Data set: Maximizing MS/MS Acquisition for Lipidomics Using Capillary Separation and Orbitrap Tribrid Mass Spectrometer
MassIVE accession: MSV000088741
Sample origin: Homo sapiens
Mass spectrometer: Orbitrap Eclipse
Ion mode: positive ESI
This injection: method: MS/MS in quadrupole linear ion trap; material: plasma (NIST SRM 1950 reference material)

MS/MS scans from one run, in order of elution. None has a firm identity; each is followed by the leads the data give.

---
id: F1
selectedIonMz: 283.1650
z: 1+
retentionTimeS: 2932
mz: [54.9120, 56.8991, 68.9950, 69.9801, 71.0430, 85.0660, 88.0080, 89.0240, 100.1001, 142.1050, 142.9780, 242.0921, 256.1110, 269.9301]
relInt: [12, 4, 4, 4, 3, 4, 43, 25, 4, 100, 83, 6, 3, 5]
Best ion formula, uncertain: C14H23N2O4+. This scan alone may not settle the call. Some main peaks are unassigned, so the spectrum may be mixed.

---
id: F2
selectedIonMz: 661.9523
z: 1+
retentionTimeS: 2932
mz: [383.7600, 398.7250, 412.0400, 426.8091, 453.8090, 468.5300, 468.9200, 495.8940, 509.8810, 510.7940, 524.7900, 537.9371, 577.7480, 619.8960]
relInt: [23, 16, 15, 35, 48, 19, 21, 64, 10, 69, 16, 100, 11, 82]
Likely inorganic or metal-containing ion. Confidence 0.65.

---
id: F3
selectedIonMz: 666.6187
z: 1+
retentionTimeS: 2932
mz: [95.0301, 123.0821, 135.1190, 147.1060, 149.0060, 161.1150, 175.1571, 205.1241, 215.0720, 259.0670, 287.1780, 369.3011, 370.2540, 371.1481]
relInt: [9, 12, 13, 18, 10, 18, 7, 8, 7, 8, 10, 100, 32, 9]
Best ion formula, uncertain: C45H80NO2+.

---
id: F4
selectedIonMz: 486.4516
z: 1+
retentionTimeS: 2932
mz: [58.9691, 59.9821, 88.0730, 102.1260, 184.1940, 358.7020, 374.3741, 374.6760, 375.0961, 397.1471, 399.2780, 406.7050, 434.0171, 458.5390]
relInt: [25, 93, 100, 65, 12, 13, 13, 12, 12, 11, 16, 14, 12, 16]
Best ion formula, uncertain: C29H60NO4+. Some main peaks are unassigned, so the spectrum may be mixed.

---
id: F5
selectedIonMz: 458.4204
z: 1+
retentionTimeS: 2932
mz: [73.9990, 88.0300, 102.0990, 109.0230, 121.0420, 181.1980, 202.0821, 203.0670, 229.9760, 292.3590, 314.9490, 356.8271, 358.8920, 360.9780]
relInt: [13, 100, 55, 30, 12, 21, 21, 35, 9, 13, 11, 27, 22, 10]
Best ion formula, uncertain: C27H56NO4+. Some main peaks are unassigned, so the spectrum may be mixed.

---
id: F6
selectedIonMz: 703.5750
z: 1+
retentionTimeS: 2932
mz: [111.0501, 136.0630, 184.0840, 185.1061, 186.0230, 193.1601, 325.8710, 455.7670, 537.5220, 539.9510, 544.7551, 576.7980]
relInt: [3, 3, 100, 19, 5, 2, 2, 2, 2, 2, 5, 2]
Best ion formula, uncertain: C39H80N2O6P+. Confidence 0.66.
Annotated peaks: 185.1061 C12H13N2+; 184.0840 C8H12N2O3+•

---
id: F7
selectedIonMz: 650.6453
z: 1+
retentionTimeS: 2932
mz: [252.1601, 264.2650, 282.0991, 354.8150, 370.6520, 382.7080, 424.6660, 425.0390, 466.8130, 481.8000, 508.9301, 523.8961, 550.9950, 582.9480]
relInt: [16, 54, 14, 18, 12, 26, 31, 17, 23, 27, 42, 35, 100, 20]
Best ion formula, uncertain: C42H84NO3+. Some main peaks are unassigned, so the spectrum may be mixed.

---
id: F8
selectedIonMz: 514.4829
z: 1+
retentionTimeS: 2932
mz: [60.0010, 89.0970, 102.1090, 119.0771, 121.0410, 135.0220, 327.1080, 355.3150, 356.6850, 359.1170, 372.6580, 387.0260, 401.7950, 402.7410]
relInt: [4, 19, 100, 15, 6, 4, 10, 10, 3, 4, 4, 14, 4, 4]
Best ion formula, uncertain: C31H64NO4+. This scan alone may not settle the call. Some main peaks are unassigned, so the spectrum may be mixed.

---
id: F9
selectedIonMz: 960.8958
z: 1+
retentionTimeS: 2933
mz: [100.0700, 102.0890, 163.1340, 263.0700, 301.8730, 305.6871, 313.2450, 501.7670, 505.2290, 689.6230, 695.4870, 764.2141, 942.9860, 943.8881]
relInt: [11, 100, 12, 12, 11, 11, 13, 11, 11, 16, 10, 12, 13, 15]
Best ion formula, uncertain: C61H118NO6+.

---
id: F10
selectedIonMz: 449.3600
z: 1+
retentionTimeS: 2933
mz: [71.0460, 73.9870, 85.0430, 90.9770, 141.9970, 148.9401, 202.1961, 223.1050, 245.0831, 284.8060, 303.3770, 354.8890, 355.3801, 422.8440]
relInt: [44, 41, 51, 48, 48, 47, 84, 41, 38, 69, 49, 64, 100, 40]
Ion formula C26H50NaO4+; adduct and structure open. This ion alone may not settle the call. Some main peaks are unassigned, so the spectrum may be mixed.

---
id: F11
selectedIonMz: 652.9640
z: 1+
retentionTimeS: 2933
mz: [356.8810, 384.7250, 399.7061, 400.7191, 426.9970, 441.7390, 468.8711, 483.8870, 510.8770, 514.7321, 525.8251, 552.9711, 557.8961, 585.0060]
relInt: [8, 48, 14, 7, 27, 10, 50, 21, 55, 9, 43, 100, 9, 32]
Likely inorganic or metal-containing ion. Confidence 0.65.

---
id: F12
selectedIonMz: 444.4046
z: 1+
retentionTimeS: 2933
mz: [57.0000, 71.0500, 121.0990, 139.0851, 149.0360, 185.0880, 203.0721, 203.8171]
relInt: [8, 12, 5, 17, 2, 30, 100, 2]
Ion formula C26H54NO4+; adduct and structure open. This scan alone may not settle the call.

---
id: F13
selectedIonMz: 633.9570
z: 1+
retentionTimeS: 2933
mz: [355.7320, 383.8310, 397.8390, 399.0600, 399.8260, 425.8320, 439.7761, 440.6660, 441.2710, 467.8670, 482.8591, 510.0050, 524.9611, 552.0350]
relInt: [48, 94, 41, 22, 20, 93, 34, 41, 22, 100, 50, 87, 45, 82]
Likely inorganic or metal-containing ion. Confidence 0.65.

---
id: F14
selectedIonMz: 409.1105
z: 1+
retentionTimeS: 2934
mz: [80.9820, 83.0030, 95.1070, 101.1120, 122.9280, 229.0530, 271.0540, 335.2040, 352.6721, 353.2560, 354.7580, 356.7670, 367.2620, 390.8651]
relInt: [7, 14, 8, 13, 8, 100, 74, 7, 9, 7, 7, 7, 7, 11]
Ranked ion formulas (unconfirmed): C23H21O5S+ 0.19.

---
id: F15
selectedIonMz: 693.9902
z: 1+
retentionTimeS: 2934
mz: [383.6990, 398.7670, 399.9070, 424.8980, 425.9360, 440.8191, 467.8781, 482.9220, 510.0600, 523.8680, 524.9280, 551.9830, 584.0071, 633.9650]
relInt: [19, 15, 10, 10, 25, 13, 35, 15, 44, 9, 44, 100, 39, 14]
Likely inorganic or metal-containing ion. Confidence 0.65.
